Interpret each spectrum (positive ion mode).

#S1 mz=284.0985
+++ (> 20 %):
152.056
++ (5–20 %):
46.069	89.062	110.033	135.028 [C4H7O5+ loss of C6H7N5]	135.035	194.064
+ (≤ 5 %):
84.958
Which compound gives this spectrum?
Likely Guanosine, Nc1nc2c(ncn2C2OC(CO)C(O)C2O)c(=O)[nH]1 (C10H13N5O5, [M+H]+). Confidence 0.70. Retention time: 1.0 min.
Structure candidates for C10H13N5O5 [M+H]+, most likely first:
  Guanosine, Nc1nc2c(ncn2C2OC(CO)C(O)C2O)c(=O)[nH]1: 70%
  other: 30%

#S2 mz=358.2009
+++ (> 20 %):
80.050 [C5H6N+]	341.092
++ (5–20 %):
91.056	98.977	167.993	341.112
+ (≤ 5 %):
46.068	74.048	111.045 [C6H7O2+]
Annotation?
Ion formula probably C21H28NO4+. Confidence 0.63. Retention time: 1.0 min.

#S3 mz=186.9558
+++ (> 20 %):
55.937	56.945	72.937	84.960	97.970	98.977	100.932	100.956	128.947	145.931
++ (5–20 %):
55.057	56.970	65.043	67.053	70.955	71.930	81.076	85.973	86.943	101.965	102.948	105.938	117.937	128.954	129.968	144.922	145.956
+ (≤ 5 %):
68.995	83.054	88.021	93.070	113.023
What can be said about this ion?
Reads as inorganic or metal-containing ion. Confidence 0.80. Retention time: 1.0 min.

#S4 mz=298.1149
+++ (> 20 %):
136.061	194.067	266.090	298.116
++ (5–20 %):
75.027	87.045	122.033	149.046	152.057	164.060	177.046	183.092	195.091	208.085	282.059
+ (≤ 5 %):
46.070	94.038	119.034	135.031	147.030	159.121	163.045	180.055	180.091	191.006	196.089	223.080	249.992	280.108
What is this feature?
Mass differences fit CH4O to 266.090, C6H10O5 to 136.061. Low-mass fragments fit 87.045 C4H7O2+. Tentative formulas, best first: C9H21N3O6P+ (84% of fragment height). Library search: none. Retention time: 2.1 min.

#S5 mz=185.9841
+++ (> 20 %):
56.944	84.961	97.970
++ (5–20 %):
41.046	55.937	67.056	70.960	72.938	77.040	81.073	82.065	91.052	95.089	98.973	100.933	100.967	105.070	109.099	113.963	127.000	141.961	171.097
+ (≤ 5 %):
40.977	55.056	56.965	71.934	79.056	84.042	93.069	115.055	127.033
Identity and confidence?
Reads as inorganic or metal-containing ion. Confidence 0.80. Retention time: 2.2 min.

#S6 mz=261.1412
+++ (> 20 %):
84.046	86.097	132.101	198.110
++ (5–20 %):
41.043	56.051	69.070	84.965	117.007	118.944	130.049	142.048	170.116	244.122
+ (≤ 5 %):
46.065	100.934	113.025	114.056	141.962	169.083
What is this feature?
Low-mass fragments fit 86.097 C5H12N+, 69.070 C5H9+. Commonly read as 86.097 (leucine or isoleucine immonium), though other structures fit. Formula: undetermined. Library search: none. Retention time: 2.2 min.

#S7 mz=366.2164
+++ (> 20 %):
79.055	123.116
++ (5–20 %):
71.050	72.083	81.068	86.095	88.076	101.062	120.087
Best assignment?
Low-mass fragments fit 88.076 C4H10NO+, 86.095 C5H12N+, 79.055 C6H7+, 71.050 C4H7O+. Tentative formulas, best first: C22H28N3O2+ (65% of fragment height). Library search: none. Retention time: 2.3 min.

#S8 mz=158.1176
+++ (> 20 %):
67.056	95.086 [C7H11+ loss of CH5NO2]
++ (5–20 %):
41.042	43.022	44.018	55.057	69.071	77.040	79.054 [C6H7+ loss of C2H9NO2]	81.072	91.055 [C7H7+ loss of CH9NO2]	93.070 [C7H9+ loss of CH7NO2]	97.065 [C6H9O+ loss of C2H7NO]	115.054	143.075
+ (≤ 5 %):
43.057	45.036	53.040	57.036	57.072	65.041	70.067	72.988	80.062	98.976	105.067	116.060	141.088	141.098	142.066
Identity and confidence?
The ion is C8H16NO2+. This scan alone may not settle the call. Confidence 0.96. Retention time: 2.3 min.

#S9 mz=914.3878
+++ (> 20 %):
177.077 [C7H13O5+]
++ (5–20 %):
127.040 [C6H7O3+]	159.063	353.144 [C14H25O10+]	385.178 [C26H25O3+]	546.246
+ (≤ 5 %):
129.049
Which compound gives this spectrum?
Ion formula probably C39H64NO23+. Confidence 0.69. Retention time: 2.4 min.

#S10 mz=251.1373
+++ (> 20 %):
133.076 [C8H9N2+ loss of C5H10O3]	161.071 [C9H9N2O+ loss of C4H10O2]	188.966	251.140 [C13H19N2O3+ precursor]
++ (5–20 %):
59.051	79.054 [C6H7+ loss of C7H12N2O3]	84.964	92.051	93.058 [C6H7N+•]	96.957	107.088	132.070	177.103 [C10H13N2O+ loss of C3H6O2]	193.097 [C10H13N2O2+ loss of C3H6O]
+ (≤ 5 %):
55.055	56.965	77.042	80.049 [C5H6N+ loss of C8H13NO3]	122.063
What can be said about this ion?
Ion formula probably C13H19N2O3+. This scan alone may not settle the call. Confidence 0.77. Retention time: 2.4 min.

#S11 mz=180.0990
+++ (> 20 %):
73.030 [C3H5O2+ loss of C5H10NNa]	77.038 [C6H5+ loss of C2H10NNaO2]	79.061	81.070 [C6H9+ loss of C2H6NNaO2]	91.054 [C7H7+ loss of CH8NNaO2]	92.052	101.949	120.082 [C8H10N+ loss of H5NaO2]	123.069	128.061	147.066	151.056	152.063	162.054	180.097
++ (5–20 %):
41.049	46.066 [C2H8N+ loss of C6H7NaO2]	55.053 [C4H7+ loss of C4H8NNaO2]	80.050 [C5H6N+ loss of C3H9NaO2]	106.064	116.049	121.061	136.074 [C6H11NNaO+ loss of C2H4O]
Identity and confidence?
Ion C8H15NNaO2+, likely [M+Na]+ of C8H15NO2; structure open. Another ion of the same compound would help confirm this. Confidence 0.90. Retention time: 2.4 min.

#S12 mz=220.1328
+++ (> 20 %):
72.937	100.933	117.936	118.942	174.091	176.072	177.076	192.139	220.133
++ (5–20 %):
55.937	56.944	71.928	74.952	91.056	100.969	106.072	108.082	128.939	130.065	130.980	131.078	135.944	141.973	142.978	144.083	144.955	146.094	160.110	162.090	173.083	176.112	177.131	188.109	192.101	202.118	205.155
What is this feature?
Ion formula probably C13H18NO2+. This spectrum alone may not be enough to confirm it. Much of the strong signal is not assigned to this ion. Retention time: 2.5 min.

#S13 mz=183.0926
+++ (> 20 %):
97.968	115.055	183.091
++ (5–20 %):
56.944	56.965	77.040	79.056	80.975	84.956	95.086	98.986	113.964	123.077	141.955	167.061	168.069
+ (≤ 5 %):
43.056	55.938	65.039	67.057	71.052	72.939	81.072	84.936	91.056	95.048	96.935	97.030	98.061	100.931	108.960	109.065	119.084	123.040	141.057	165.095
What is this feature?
Ion formula probably C12H11N2+. This spectrum alone may not be enough to confirm it. Retention time: 2.6 min.

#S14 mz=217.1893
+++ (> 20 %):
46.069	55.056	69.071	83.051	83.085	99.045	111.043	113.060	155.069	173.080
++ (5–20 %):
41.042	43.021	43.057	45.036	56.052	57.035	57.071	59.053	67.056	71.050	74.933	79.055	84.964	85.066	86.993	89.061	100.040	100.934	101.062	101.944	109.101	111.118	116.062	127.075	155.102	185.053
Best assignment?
Low-mass fragments fit 83.085 C6H11+. Formula: undetermined. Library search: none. Retention time: 2.7 min.

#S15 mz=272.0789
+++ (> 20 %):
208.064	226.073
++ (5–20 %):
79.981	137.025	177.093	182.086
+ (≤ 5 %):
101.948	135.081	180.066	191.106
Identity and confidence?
Mass differences fit CH2O2 to 226.073, CH2O2 + H2O to 208.064. Tentative formulas, best first: C11H15ClN3O3+ (67% of fragment height); C8H18NO7S+ (71% of fragment height). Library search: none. Retention time: 2.8 min.

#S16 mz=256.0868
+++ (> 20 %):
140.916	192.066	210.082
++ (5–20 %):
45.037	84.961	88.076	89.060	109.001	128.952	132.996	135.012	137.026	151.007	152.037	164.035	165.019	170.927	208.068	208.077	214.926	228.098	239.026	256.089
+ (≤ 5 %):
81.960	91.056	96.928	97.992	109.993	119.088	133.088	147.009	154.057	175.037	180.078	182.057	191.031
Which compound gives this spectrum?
Reads as calcium adduct ion (CaC10H18NO4+). Confidence 0.68. Retention time: 2.8 min.

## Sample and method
Instrument: TripleTOF 5600
Study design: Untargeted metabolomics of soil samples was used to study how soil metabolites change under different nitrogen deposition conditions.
Run type: pooled QC
Method: positive mode, TripleTOF 5600
Dataset: Nitrogen deposition soil samples
MassIVE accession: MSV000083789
